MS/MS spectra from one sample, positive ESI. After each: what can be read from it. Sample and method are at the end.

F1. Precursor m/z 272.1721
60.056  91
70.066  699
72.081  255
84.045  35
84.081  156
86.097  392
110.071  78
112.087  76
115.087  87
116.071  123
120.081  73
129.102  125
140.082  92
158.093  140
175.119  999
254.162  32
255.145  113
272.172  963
[M+H]+ of C11H21N5O3; a weak lead is Prolylarginine, N=C(N)NCCCC(NC(=O)C1CCCN1)C(=O)O or something close to it. Likely class: Carboxylic acids and derivatives. This scan alone may not settle the call. Retention time: 137 s.
Candidates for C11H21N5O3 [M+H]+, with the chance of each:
  Prolylarginine, N=C(N)NCCCC(NC(=O)C1CCCN1)C(=O)O (0.52)
  something else (0.48)
Peak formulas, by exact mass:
  70.066 C4H8N+
  72.081 C4H10N+
  84.081 C5H10N+
  86.097 C5H12N+
  110.071 C5H8N3+
  112.087 C5H10N3+
  115.087 C5H11N2O+
  116.071 C5H10NO2+
  120.081 C8H10N+
  129.102 C6H13N2O+
  140.082 C6H10N3O+
  158.093 C6H12N3O2+
  175.119 C6H15N4O2+ loss of C5H7NO
  255.145 C11H19N4O3+ loss of NH3
  272.172 C11H22N5O3+ precursor

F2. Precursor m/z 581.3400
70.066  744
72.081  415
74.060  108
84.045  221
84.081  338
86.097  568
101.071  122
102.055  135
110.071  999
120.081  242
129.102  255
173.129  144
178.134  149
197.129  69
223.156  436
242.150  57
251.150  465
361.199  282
Ion C26H45N8O7+, likely [M+H]+ of C26H44N8O7; structure open. Likely class: Polypeptides. Retention time: 138 s.
Candidates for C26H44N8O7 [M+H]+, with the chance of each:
  CC(C)CC(NC(=O)C(N)Cc1cnc[nH]1)C(=O)NC(CCC(N)=O)C(=O)NC(CC(C)C)C(=O)NC(C)C(=O)O (in silico) (0.08)
  CC(C)CC(N)C(=O)NC(Cc1cnc[nH]1)C(=O)NC(CCC(N)=O)C(=O)NC(CC(C)C)C(=O)NC(C)C(=O)O (in silico) (0.04)
  something else (0.88)
Peak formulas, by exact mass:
  70.066 C4H8N+
  72.081 C4H10N+
  74.060 C3H8NO+
  84.045 C4H6NO+
  84.081 C5H10N+
  86.097 C5H12N+
  101.071 C4H9N2O+
  102.055 C4H8NO2+
  110.071 C5H8N3+
  120.081 C8H10N+
  129.102 C6H13N2O+
  173.129 C8H17N2O2+
  178.134 C10H16N3+
  197.129 C10H17N2O2+
  223.156 C11H19N4O+
  242.150 C11H20N3O3+
  251.150 C12H19N4O2+

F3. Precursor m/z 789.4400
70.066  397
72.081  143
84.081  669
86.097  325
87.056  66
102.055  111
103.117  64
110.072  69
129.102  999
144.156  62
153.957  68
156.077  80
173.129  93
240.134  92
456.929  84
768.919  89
Small ions: 173.129 C8H17N2O2+, 156.077 C6H10N3O2+, 129.102 C6H13N2O+, 110.072 C5H8N3+, 102.055 C4H8NO2+, 87.056 C3H7N2O+, 86.097 C5H12N+, 84.081 C5H10N+, 72.081 C4H10N+, 70.066 C4H8N+. Possible markers: 86.097 (leucine or isoleucine immonium), 84.081 (lysine or pipecolate immonium), 70.066 (proline immonium). Retention time: 142 s.

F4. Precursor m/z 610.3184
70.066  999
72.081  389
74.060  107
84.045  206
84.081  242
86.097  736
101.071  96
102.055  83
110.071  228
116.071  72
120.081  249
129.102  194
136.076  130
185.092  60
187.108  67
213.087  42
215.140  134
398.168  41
Small ions: 136.076 C8H10NO+, 129.102 C6H13N2O+, 120.081 C8H10N+, 116.071 C5H10NO2+, 110.071 C5H8N3+, 102.055 C4H8NO2+, 101.071 C4H9N2O+, 86.097 C5H12N+, 84.081 C5H10N+, 84.045 C4H6NO+, 74.060 C3H8NO+, 72.081 C4H10N+, 70.066 C4H8N+. Possible markers: 120.081 (phenylalanine immonium), 110.071 (histidine immonium), 86.097 (leucine or isoleucine immonium). Retention time: 174 s.

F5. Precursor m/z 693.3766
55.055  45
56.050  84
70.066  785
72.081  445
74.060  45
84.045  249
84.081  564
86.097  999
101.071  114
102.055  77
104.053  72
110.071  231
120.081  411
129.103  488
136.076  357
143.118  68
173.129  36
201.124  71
Small ions: 143.118 C7H15N2O+, 136.076 C8H10NO+, 129.103 C6H13N2O+, 120.081 C8H10N+, 110.071 C5H8N3+, 102.055 C4H8NO2+, 101.071 C4H9N2O+, 86.097 C5H12N+, 84.081 C5H10N+, 84.045 C4H6NO+, 72.081 C4H10N+, 70.066 C4H8N+, 56.050 C3H6N+. Possible markers: 136.076 (tyrosine immonium), 120.081 (phenylalanine immonium), 110.071 (histidine immonium). Retention time: 217 s.

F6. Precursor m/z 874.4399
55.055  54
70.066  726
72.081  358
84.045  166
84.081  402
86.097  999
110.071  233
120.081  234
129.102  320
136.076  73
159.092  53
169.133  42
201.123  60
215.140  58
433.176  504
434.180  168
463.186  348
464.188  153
Small ions: 159.092 C10H11N2+, 136.076 C8H10NO+, 129.102 C6H13N2O+, 120.081 C8H10N+, 110.071 C5H8N3+, 86.097 C5H12N+, 84.081 C5H10N+, 84.045 C4H6NO+, 72.081 C4H10N+, 70.066 C4H8N+, 55.055 C4H7+. Possible markers: 120.081 (phenylalanine immonium), 110.071 (histidine immonium), 86.097 (leucine or isoleucine immonium). Retention time: 223 s.

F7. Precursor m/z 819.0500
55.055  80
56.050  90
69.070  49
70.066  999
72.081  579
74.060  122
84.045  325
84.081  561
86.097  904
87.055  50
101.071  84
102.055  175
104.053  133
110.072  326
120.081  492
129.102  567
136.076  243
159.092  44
Small ions: 136.076 C8H10NO+, 129.102 C6H13N2O+, 120.081 C8H10N+, 110.072 C5H8N3+, 102.055 C4H8NO2+, 101.071 C4H9N2O+, 87.055 C3H7N2O+, 86.097 C5H12N+, 84.081 C5H10N+, 84.045 C4H6NO+, 74.060 C3H8NO+, 72.081 C4H10N+, 70.066 C4H8N+, 56.050 C3H6N+, 55.055 C4H7+. Possible markers: 136.076 (tyrosine immonium), 120.081 (phenylalanine immonium), 110.072 (histidine immonium). Retention time: 243 s.

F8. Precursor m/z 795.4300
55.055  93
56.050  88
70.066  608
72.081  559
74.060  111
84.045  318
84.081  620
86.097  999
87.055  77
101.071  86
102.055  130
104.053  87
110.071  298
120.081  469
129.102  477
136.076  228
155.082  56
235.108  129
Small ions: 155.082 C7H11N2O2+, 136.076 C8H10NO+, 129.102 C6H13N2O+, 120.081 C8H10N+, 110.071 C5H8N3+, 102.055 C4H8NO2+, 101.071 C4H9N2O+, 87.055 C3H7N2O+, 86.097 C5H12N+, 84.081 C5H10N+, 84.045 C4H6NO+, 74.060 C3H8NO+, 72.081 C4H10N+, 70.066 C4H8N+, 56.050 C3H6N+, 55.055 C4H7+. Possible markers: 136.076 (tyrosine immonium), 120.081 (phenylalanine immonium), 110.071 (histidine immonium). Retention time: 260 s.

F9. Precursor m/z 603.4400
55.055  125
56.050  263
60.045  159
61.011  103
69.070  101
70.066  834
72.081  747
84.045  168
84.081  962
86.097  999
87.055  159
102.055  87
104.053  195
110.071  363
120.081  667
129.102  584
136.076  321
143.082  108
Ranked ion formulas (unconfirmed): C32H63N2O6S+, score 0.13. Small ions: 143.082 C6H11N2O2+, 136.076 C8H10NO+, 129.102 C6H13N2O+, 120.081 C8H10N+, 110.071 C5H8N3+, 102.055 C4H8NO2+, 87.055 C3H7N2O+, 86.097 C5H12N+, 84.081 C5H10N+, 84.045 C4H6NO+, 72.081 C4H10N+, 70.066 C4H8N+, 69.070 C5H9+, 60.045 C2H6NO+, 56.050 C3H6N+, 55.055 C4H7+. Possible markers: 136.076 (tyrosine immonium), 120.081 (phenylalanine immonium), 110.071 (histidine immonium). Retention time: 265 s.

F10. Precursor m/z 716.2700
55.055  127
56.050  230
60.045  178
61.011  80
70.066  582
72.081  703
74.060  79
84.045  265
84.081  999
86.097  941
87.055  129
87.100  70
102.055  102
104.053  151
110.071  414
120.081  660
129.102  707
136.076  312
Ranked ion formulas (unconfirmed): C27H46N3O19+, score 0.12. Small ions: 136.076 C8H10NO+, 129.102 C6H13N2O+, 120.081 C8H10N+, 110.071 C5H8N3+, 102.055 C4H8NO2+, 87.055 C3H7N2O+, 86.097 C5H12N+, 84.081 C5H10N+, 84.045 C4H6NO+, 74.060 C3H8NO+, 72.081 C4H10N+, 70.066 C4H8N+, 60.045 C2H6NO+, 56.050 C3H6N+, 55.055 C4H7+. Possible markers: 136.076 (tyrosine immonium), 120.081 (phenylalanine immonium), 110.071 (histidine immonium). Retention time: 265 s.

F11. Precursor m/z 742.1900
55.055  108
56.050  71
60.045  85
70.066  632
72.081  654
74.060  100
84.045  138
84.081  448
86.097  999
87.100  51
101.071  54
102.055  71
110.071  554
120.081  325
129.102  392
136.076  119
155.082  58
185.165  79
Small ions: 155.082 C7H11N2O2+, 136.076 C8H10NO+, 129.102 C6H13N2O+, 120.081 C8H10N+, 110.071 C5H8N3+, 102.055 C4H8NO2+, 101.071 C4H9N2O+, 86.097 C5H12N+, 84.081 C5H10N+, 84.045 C4H6NO+, 74.060 C3H8NO+, 72.081 C4H10N+, 70.066 C4H8N+, 60.045 C2H6NO+, 56.050 C3H6N+, 55.055 C4H7+. Possible markers: 120.081 (phenylalanine immonium), 110.071 (histidine immonium), 86.097 (leucine or isoleucine immonium). Retention time: 268 s.

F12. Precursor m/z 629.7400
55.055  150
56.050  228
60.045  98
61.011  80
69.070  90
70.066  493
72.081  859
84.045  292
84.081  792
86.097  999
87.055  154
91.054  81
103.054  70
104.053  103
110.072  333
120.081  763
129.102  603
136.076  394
Small ions: 136.076 C8H10NO+, 129.102 C6H13N2O+, 120.081 C8H10N+, 110.072 C5H8N3+, 103.054 C8H7+, 91.054 C7H7+, 87.055 C3H7N2O+, 86.097 C5H12N+, 84.081 C5H10N+, 84.045 C4H6NO+, 72.081 C4H10N+, 70.066 C4H8N+, 69.070 C5H9+, 60.045 C2H6NO+, 56.050 C3H6N+, 55.055 C4H7+. Possible markers: 136.076 (tyrosine immonium), 120.081 (phenylalanine immonium), 110.072 (histidine immonium). Retention time: 269 s.

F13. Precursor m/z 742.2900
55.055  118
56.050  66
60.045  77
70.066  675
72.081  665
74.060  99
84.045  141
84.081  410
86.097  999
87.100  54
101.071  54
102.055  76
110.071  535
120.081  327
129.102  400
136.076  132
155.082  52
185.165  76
Small ions: 155.082 C7H11N2O2+, 136.076 C8H10NO+, 129.102 C6H13N2O+, 120.081 C8H10N+, 110.071 C5H8N3+, 102.055 C4H8NO2+, 101.071 C4H9N2O+, 86.097 C5H12N+, 84.081 C5H10N+, 84.045 C4H6NO+, 74.060 C3H8NO+, 72.081 C4H10N+, 70.066 C4H8N+, 60.045 C2H6NO+, 56.050 C3H6N+, 55.055 C4H7+. Possible markers: 120.081 (phenylalanine immonium), 110.071 (histidine immonium), 86.097 (leucine or isoleucine immonium). Retention time: 269 s.

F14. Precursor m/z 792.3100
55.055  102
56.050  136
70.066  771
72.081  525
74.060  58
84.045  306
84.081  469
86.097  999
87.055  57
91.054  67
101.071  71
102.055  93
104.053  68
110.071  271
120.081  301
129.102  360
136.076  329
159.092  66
Small ions: 159.092 C10H11N2+, 136.076 C8H10NO+, 129.102 C6H13N2O+, 120.081 C8H10N+, 110.071 C5H8N3+, 102.055 C4H8NO2+, 101.071 C4H9N2O+, 91.054 C7H7+, 87.055 C3H7N2O+, 86.097 C5H12N+, 84.081 C5H10N+, 84.045 C4H6NO+, 74.060 C3H8NO+, 72.081 C4H10N+, 70.066 C4H8N+, 56.050 C3H6N+, 55.055 C4H7+. Possible markers: 136.076 (tyrosine immonium), 120.081 (phenylalanine immonium), 110.071 (histidine immonium). Retention time: 271 s.

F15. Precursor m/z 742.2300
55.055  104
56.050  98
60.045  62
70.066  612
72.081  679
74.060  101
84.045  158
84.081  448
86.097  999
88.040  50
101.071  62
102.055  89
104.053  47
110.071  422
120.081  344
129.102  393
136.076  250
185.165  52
Ranked ion formulas (unconfirmed): C31H40N3O18+, score 0.09. Small ions: 136.076 C8H10NO+, 129.102 C6H13N2O+, 120.081 C8H10N+, 110.071 C5H8N3+, 102.055 C4H8NO2+, 101.071 C4H9N2O+, 86.097 C5H12N+, 84.081 C5H10N+, 84.045 C4H6NO+, 74.060 C3H8NO+, 72.081 C4H10N+, 70.066 C4H8N+, 60.045 C2H6NO+, 56.050 C3H6N+, 55.055 C4H7+. Possible markers: 136.076 (tyrosine immonium), 120.081 (phenylalanine immonium), 110.071 (histidine immonium). Retention time: 274 s.

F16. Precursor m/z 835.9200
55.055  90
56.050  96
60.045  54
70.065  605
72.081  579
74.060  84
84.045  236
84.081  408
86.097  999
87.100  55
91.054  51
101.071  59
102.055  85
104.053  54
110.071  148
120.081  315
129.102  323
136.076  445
Small ions: 136.076 C8H10NO+, 129.102 C6H13N2O+, 120.081 C8H10N+, 110.071 C5H8N3+, 102.055 C4H8NO2+, 101.071 C4H9N2O+, 91.054 C7H7+, 86.097 C5H12N+, 84.081 C5H10N+, 84.045 C4H6NO+, 74.060 C3H8NO+, 72.081 C4H10N+, 70.065 C4H8N+, 60.045 C2H6NO+, 56.050 C3H6N+, 55.055 C4H7+. Possible markers: 136.076 (tyrosine immonium), 120.081 (phenylalanine immonium), 86.097 (leucine or isoleucine immonium). Retention time: 288 s.

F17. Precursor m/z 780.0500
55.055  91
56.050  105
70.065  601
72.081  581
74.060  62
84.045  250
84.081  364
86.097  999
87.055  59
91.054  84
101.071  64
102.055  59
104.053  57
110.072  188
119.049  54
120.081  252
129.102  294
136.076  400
Small ions: 136.076 C8H10NO+, 129.102 C6H13N2O+, 120.081 C8H10N+, 110.072 C5H8N3+, 102.055 C4H8NO2+, 101.071 C4H9N2O+, 91.054 C7H7+, 87.055 C3H7N2O+, 86.097 C5H12N+, 84.081 C5H10N+, 84.045 C4H6NO+, 74.060 C3H8NO+, 72.081 C4H10N+, 70.065 C4H8N+, 56.050 C3H6N+, 55.055 C4H7+. Possible markers: 136.076 (tyrosine immonium), 120.081 (phenylalanine immonium), 110.072 (histidine immonium). Retention time: 290 s.

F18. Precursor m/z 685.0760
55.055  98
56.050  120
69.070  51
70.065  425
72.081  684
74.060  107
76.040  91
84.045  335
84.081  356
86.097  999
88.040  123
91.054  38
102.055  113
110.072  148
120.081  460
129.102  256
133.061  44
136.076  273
Small ions: 136.076 C8H10NO+, 129.102 C6H13N2O+, 120.081 C8H10N+, 110.072 C5H8N3+, 102.055 C4H8NO2+, 88.040 C3H6NO2+, 86.097 C5H12N+, 84.081 C5H10N+, 84.045 C4H6NO+, 76.040 C2H6NO2+, 74.060 C3H8NO+, 72.081 C4H10N+, 70.065 C4H8N+, 69.070 C5H9+, 56.050 C3H6N+, 55.055 C4H7+. Possible markers: 136.076 (tyrosine immonium), 120.081 (phenylalanine immonium), 86.097 (leucine or isoleucine immonium). Retention time: 305 s.

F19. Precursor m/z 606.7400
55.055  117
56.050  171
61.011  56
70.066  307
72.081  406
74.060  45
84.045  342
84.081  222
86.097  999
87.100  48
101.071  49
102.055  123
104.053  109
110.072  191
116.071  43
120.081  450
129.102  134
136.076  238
Small ions: 136.076 C8H10NO+, 129.102 C6H13N2O+, 120.081 C8H10N+, 110.072 C5H8N3+, 102.055 C4H8NO2+, 86.097 C5H12N+, 84.081 C5H10N+, 84.045 C4H6NO+, 72.081 C4H10N+, 70.066 C4H8N+, 56.050 C3H6N+, 55.055 C4H7+. Possible markers: 136.076 (tyrosine immonium), 120.081 (phenylalanine immonium), 110.072 (histidine immonium). Retention time: 306 s.

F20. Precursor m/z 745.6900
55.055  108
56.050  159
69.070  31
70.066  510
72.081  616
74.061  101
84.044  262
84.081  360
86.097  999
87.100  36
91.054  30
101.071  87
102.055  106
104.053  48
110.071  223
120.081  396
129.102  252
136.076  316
Small ions: 136.076 C8H10NO+, 129.102 C6H13N2O+, 120.081 C8H10N+, 110.071 C5H8N3+, 102.055 C4H8NO2+, 101.071 C4H9N2O+, 86.097 C5H12N+, 84.081 C5H10N+, 84.044 C4H6NO+, 74.061 C3H8NO+, 72.081 C4H10N+, 70.066 C4H8N+, 56.050 C3H6N+, 55.055 C4H7+. Possible markers: 136.076 (tyrosine immonium), 120.081 (phenylalanine immonium), 110.071 (histidine immonium). Retention time: 317 s.

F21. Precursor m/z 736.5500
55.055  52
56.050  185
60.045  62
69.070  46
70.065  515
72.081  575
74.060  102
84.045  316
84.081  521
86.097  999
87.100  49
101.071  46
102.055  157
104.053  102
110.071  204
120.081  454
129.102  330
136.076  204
Ranked ion formulas (unconfirmed): C41H74N3O8+, score 0.16. Small ions: 136.076 C8H10NO+, 120.081 C8H10N+, 110.071 C5H8N3+, 102.055 C4H8NO2+, 86.097 C5H12N+, 84.081 C5H10N+, 84.045 C4H6NO+, 74.060 C3H8NO+, 72.081 C4H10N+, 70.065 C4H8N+, 60.045 C2H6NO+, 56.050 C3H6N+, 55.055 C4H7+. Possible markers: 136.076 (tyrosine immonium), 120.081 (phenylalanine immonium), 110.071 (histidine immonium). Retention time: 321 s.

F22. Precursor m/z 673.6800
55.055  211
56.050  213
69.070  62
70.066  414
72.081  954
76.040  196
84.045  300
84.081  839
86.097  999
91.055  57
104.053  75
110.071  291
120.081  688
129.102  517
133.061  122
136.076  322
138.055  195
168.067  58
Small ions: 138.055 C7H8NO2+, 129.102 C6H13N2O+, 120.081 C8H10N+, 110.071 C5H8N3+, 91.055 C7H7+, 86.097 C5H12N+, 84.081 C5H10N+, 84.045 C4H6NO+, 76.040 C2H6NO2+, 72.081 C4H10N+, 70.066 C4H8N+, 69.070 C5H9+, 56.050 C3H6N+, 55.055 C4H7+. Possible markers: 120.081 (phenylalanine immonium), 110.071 (histidine immonium), 86.097 (leucine or isoleucine immonium). Retention time: 325 s.

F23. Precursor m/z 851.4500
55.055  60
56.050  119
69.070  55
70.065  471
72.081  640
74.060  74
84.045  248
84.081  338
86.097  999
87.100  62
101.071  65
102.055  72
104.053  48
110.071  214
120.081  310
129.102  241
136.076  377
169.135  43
Small ions: 136.076 C8H10NO+, 120.081 C8H10N+, 110.071 C5H8N3+, 102.055 C4H8NO2+, 101.071 C4H9N2O+, 86.097 C5H12N+, 84.081 C5H10N+, 84.045 C4H6NO+, 74.060 C3H8NO+, 72.081 C4H10N+, 70.065 C4H8N+, 69.070 C5H9+, 56.050 C3H6N+, 55.055 C4H7+. Possible markers: 136.076 (tyrosine immonium), 120.081 (phenylalanine immonium), 110.071 (histidine immonium). Retention time: 340 s.

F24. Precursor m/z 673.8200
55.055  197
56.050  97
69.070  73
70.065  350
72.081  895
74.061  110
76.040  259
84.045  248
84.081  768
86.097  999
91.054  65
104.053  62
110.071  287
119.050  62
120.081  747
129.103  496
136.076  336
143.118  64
Small ions: 136.076 C8H10NO+, 129.103 C6H13N2O+, 120.081 C8H10N+, 110.071 C5H8N3+, 91.054 C7H7+, 86.097 C5H12N+, 84.081 C5H10N+, 84.045 C4H6NO+, 76.040 C2H6NO2+, 74.061 C3H8NO+, 72.081 C4H10N+, 70.065 C4H8N+, 69.070 C5H9+, 56.050 C3H6N+, 55.055 C4H7+. Possible markers: 136.076 (tyrosine immonium), 120.081 (phenylalanine immonium), 110.071 (histidine immonium). Retention time: 352 s.

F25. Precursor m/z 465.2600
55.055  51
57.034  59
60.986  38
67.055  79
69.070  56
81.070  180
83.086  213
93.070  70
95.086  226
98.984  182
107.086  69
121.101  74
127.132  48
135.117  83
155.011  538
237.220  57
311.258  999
A weak lead: LPG 16:1, C22H43O9P, [M+H-H2O]+. Retention time: 367 s.
Peak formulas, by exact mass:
  55.055 C4H7+
  57.034 C3H5O+
  67.055 C5H7+
  69.070 C5H9+
  81.070 C6H9+
  83.086 C6H11+
  93.070 C7H9+
  95.086 C7H11+
  98.984 H4O4P+
  107.086 C8H11+
  121.101 C9H13+
  135.117 C10H15+
  155.011 C3H8O5P+
  311.258 C19H35O3+

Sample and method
Organism: Mus musculus
MS platform: Q Exactive
Preparation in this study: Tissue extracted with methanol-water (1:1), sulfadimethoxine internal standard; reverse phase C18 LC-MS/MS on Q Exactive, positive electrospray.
Material: duodenum
Extract: methanol-water (1:1)
Method: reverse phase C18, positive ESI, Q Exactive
Data set: ABX 3D Mouse Plates 1-16
